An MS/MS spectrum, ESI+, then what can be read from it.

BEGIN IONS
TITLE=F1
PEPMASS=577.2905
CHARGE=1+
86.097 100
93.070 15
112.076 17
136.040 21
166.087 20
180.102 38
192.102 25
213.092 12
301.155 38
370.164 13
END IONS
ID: Low-mass fragments fit 112.076 C6H10NO+, 93.070 C7H9+, 86.097 C5H12N+. Commonly read as 86.097 (leucine or isoleucine immonium), though other structures fit. Tentative formulas, best first: C33H41N2O7+ (100% of fragment height). Retention time: 4.1 min.

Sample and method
Sample origin: Homo sapiens
Mass spectrometer: Q Exactive
Study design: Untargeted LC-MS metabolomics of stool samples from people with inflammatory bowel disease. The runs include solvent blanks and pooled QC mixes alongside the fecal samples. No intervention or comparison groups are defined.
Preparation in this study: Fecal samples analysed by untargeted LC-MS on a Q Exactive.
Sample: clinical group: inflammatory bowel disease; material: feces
Data set: IBD Stool Samples Metabolomics
Keywords: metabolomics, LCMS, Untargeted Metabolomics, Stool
